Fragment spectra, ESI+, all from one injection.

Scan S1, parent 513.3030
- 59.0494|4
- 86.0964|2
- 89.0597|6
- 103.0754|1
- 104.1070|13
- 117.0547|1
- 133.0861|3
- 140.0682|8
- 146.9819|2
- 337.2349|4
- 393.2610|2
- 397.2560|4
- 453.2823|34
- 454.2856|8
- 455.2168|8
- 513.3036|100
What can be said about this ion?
Losses from the precursor: C2H4O2 to 453.2823. Small ions: 133.0861 C6H13O3+, 104.1070 C5H14NO+, 89.0597 C4H9O2+, 86.0964 C5H12N+, 59.0494 C3H7O+. Observed at 354 s.

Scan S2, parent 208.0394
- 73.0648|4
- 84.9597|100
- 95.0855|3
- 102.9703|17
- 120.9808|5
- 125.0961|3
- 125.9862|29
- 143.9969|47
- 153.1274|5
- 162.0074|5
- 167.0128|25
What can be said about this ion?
Likely calcium adduct ion: CaC7H10N3O2+. Observed at 354 s.

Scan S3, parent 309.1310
- 57.0338|1 C3H5O+
- 59.0494|1 C3H7O+
- 71.0856|1 C5H11+
- 81.0700|1 C6H9+
- 95.0855|1 C7H11+
- 109.1013|1 C8H13+
- 117.0546|3 C5H9O3+ (loss of C9H13NaO3)
- 159.0652|2 C7H11O4+ (loss of C7H11NaO2)
- 233.1022|1 C10H17O6+ (loss of C4H5Na)
- 249.1463|2
- 273.1847|1
- 275.1132|1
- 291.1959|2
- 309.1316|100 precursor
Identity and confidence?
Tentative composition C14H22NaO6+. This spectrum alone may not be enough to confirm it. Observed at 355 s.

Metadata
Source: Baboon
Mass spectrometer: Q Exactive
Preparation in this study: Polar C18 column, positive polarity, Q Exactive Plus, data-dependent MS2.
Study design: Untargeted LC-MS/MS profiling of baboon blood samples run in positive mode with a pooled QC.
Material: blood
Method: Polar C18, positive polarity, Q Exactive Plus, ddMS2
Data set: UTEP Baboon Blood Polar-C18 Positive-Polarity QExactivePlus ddMS2
Accession: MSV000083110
